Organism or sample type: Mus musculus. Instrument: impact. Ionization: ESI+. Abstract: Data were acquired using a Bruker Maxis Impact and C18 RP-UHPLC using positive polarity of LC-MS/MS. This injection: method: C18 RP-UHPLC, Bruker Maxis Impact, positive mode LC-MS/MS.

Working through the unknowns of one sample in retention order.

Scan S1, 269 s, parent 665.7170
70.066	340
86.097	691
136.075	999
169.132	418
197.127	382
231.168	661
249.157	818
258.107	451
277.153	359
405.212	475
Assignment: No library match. No formula scored well. Fragments with one fitting formula: 86.097 C5H12N+, 70.066 C4H8N+.

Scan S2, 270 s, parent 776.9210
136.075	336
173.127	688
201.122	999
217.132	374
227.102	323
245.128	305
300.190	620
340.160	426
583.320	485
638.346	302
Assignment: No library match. No formula scored well.

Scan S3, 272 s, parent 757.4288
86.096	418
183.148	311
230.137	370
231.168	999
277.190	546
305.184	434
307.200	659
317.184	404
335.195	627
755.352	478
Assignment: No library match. No formula scored well. Fragments with one fitting formula: 86.096 C5H12N+.

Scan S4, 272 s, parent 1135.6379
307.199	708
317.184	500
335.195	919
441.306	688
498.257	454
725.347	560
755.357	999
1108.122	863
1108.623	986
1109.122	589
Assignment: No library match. No formula scored well. Losses from the precursor: HCN to 1108.623.

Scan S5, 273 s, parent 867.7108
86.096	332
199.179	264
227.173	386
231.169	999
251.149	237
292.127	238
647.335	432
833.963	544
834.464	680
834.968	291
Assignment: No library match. No formula scored well. Fragments with one fitting formula: 86.096 C5H12N+.

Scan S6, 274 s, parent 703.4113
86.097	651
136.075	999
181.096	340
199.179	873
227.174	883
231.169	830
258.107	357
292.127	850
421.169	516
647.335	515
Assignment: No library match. No formula scored well. Fragments with one fitting formula: 86.097 C5H12N+.

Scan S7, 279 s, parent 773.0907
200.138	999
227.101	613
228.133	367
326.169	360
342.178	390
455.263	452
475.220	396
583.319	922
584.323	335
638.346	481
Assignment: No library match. No formula scored well.

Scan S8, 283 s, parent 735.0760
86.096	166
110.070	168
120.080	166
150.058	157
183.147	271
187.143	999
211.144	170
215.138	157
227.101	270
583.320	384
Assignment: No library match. No formula scored well. Fragments with one fitting formula: 86.096 C5H12N+.

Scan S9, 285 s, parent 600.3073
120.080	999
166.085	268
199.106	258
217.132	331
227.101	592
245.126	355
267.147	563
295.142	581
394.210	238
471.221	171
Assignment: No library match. No formula scored well.

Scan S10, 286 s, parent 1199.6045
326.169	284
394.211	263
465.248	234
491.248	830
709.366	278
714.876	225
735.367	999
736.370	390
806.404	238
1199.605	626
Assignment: Best ion formula, uncertain: C64H83N10O13+. Estimated probability 0.66.
Candidates for C64H82N10O13 [M+H]+, with the chance of each: CC(NC(=O)C(NC(=O)C(Cc1ccccc1)NC(=O)C(N)Cc1ccccc1)C(C)C)C(=O)N1CCCC1C(=O)NC(Cc1ccccc1)C(=O)N1CCCC1C(=O)NC(CCC(=O)O)C(=O)NC(C(=O)NC(Cc1ccccc1)C(=O)O)C(C)C (in silico) (0.11); none of these (0.89)

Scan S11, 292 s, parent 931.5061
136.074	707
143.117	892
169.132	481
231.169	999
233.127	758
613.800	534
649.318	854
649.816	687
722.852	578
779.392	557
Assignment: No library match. No formula scored well.

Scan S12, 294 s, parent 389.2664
145.101	237	C11H13+
157.100	220	C12H13+
197.130	260	C15H17+
211.147	205	C16H19+
227.141	278	C16H19O+
317.225	264	C24H29+ loss of H8O4
335.235	648	C24H31O+ loss of 3 H2O
353.245	999	C24H33O2+ loss of 2 H2O
354.250	242
371.256	252	C24H35O3+ loss of H2O
Assignment: Likely 7-Ketodeoxycholic acid, CC(CCC(=O)O)C1CCC2C3C(=O)CC4CC(O)CCC4(C)C3CC(O)C12C (C24H38O5, [M+H-H2O]+). Estimated probability 0.74.
Candidates, with the chance of each: 7-Ketodeoxycholic acid, CC(CCC(=O)O)C1CCC2C3C(=O)CC4CC(O)CCC4(C)C3CC(O)C12C as [M+H-H2O]+ (0.74); 9(11),(5beta)-Cholenic acid-3alpha-ol-12-one, CC(CCC(=O)O)C1CCC2C3CCC4CC(O)CCC4(C)C3=CC(=O)C12C as [M+H]+ (0.04); none of these (0.22)

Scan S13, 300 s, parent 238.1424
109.064	76	C7H9O+
119.085	55	C9H11+
121.089	70
136.111	262	C9H14N+
148.075	185	C9H10NO+ loss of C4H10O2
149.078	40
150.126	63	C10H16N+ loss of C3H4O3
178.121	999	C11H16NO+ loss of C2H4O2
179.123	72
238.142	109	precursor
Assignment: Ion C13H20NO3+, likely [M+H]+ of C13H19NO3; structure open. Estimated probability 0.85.

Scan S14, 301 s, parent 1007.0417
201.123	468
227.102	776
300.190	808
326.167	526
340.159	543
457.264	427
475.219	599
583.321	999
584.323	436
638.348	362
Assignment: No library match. No formula scored well.

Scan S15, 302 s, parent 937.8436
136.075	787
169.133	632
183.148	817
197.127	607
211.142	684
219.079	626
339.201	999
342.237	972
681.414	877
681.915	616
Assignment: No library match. No formula scored well.

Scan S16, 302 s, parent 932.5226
136.075	999	C8H10NO+
169.133	790	C9H17N2O+
183.147	737	C10H19N2O+
197.127	756
211.144	739
219.080	593
292.127	493
339.200	999
342.237	792
410.237	548
Assignment: Best ion formula, uncertain: C45H74N9O10S+. The call may need more than this one scan. Estimated probability 0.69.

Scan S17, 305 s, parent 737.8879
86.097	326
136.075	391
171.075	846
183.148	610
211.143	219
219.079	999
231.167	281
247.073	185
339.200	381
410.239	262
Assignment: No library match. No formula scored well. Fragments with one fitting formula: 86.097 C5H12N+.

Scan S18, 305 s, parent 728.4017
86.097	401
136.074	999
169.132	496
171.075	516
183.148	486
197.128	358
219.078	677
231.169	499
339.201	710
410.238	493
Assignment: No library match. No formula scored well. Fragments with one fitting formula: 86.097 C5H12N+.

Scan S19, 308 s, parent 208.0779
152.016	40	C7H6NOS+ loss of C4H8
165.023	805
165.995	45
166.026	53
167.019	31
178.031	453	C9H8NOS+ loss of C2H6
179.034	39
192.047	138	C10H10NOS+ loss of CH4
193.054	195
208.078	999	precursor
Assignment: Ion C11H14NOS+, likely [M+H]+ of C11H13NOS; structure open. A better scan would help confirm this. Estimated probability 0.89.

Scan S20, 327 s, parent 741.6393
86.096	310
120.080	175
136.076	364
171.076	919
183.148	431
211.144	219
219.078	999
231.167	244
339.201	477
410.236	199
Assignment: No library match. No formula scored well. Fragments with one fitting formula: 86.096 C5H12N+.

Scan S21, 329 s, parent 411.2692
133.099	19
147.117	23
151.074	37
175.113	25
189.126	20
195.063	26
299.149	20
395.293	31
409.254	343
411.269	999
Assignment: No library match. Formula candidates: C23H39O6+ 0.16. Fragments with one fitting formula: 147.117 C11H15+.

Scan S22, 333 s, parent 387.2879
119.084	427	C9H11+
133.099	543	C10H13+
135.116	563	C10H15+
145.100	470	C11H13+
147.116	643	C11H15+
159.116	999	C12H15+
161.132	674	C12H17+
173.130	435	C13H17+
199.145	400	C15H19+
369.274	718	C25H37O2+ loss of H2O
Assignment: Likely COC(=O)CCC(C)C1CCC2C3C(O)C(O)C4CC(O)CCC4(C)C3CCC12C or a close isomer (C25H42O5, [M+H-2H2O]+). Likely class: Steroids and steroid derivatives. Estimated probability 0.83.
Candidates, with the chance of each: COC(=O)CCC(C)C1CCC2C3C(O)C(O)C4CC(O)CCC4(C)C3CCC12C as [M+H-2H2O]+ (0.23); COC(=O)CCC(C)C1CCC2C3C(O)CC4(O)CC(O)CCC4(C)C3CCC12C as [M+H-2H2O]+ (0.08); COC(=O)CCC(C)C1CCC2C3CC(=O)C4CC(O)CCC4(C)C3CCC12C as [M+H-H2O]+ (0.04); none of these (0.65)

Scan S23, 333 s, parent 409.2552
95.084	70	C7H11+
109.103	75
145.100	48	C11H13+
149.095	53	C10H13O+
149.135	48
159.116	52	C12H15+
161.132	68	C12H17+
247.122	60
407.239	208
409.254	999	precursor
Assignment: Best ion formula, uncertain: C23H37O6+. A better scan would help confirm this. Estimated probability 0.69.

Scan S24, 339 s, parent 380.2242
123.079	68	C8H11O+
135.080	41	C9H11O+
139.112	73	C9H15O+
151.074	999	C9H11O2+
152.077	123
177.089	92	C11H13O2+
191.105	314	C12H15O2+
192.110	41
203.107	41
230.157	121	C12H24NOS+
Assignment: Ion C21H34NO3S+, likely [M+H]+ of C21H33NO3S; structure open. Likely class: Benzopyrans. A better scan would help confirm this. Estimated probability 0.85.
Candidates for C21H33NO3S [M+H]+, with the chance of each: CSCCNC(=O)C(C)CCCC1(C)CCc2cc(O)c(C)c(C)c2O1 (in silico) (0.16); none of these (0.84)

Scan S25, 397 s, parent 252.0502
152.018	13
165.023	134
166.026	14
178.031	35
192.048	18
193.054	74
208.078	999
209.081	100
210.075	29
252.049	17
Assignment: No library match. Formula candidates: C12H14NOS2+ 0.62. If right, neutral C12H13NOS2, [M+H]+.

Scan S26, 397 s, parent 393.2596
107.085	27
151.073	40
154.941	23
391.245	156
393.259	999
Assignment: Best ion formula, uncertain: C21H38NaO5+. A better scan would help confirm this.

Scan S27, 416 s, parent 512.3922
102.091	96	C5H12NO+
123.117	149	C9H15+
255.230	307	C16H31O2+
256.234	75
272.258	19
312.289	999	C19H38NO2+
313.292	221
314.292	17
338.307	55	C21H40NO2+
512.393	197	precursor
Assignment: Ion C29H54NO6+, likely [M+H]+ of C29H53NO6; structure open. Estimated probability 0.76.
Candidates for C29H53NO6 [M+H]+, with the chance of each: CCCCCCCCCCCCCC(=O)OCCN1C(C)(C)CC(OC(=O)CCC(=O)O)CC1(C)C (in silico) (0.17); none of these (0.83)

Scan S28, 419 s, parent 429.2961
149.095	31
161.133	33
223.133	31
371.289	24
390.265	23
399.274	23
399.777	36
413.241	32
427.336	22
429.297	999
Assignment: Best ion formula, uncertain: C25H42NaO4+. This ion alone may not settle the call.

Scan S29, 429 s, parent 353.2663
81.070	402	C6H9+
93.070	449	C7H9+
95.085	624	C7H11+
107.085	488	C8H11+
109.100	455	C8H13+
121.100	512	C9H13+
131.084	368	C10H11+
135.116	538	C10H15+
261.220	999	C18H29O+ loss of C3H8O3
353.265	988	precursor
Assignment: Tentatively the lipid MG 18:3 (C21H36O4, [M+H]+). Estimated probability 0.57.

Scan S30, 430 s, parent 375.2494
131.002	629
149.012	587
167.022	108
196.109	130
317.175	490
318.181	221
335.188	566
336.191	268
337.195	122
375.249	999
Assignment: Composition C21H36NaO4+; not identified further. This ion alone may not settle the call. Much of the strong signal is not assigned to this ion.
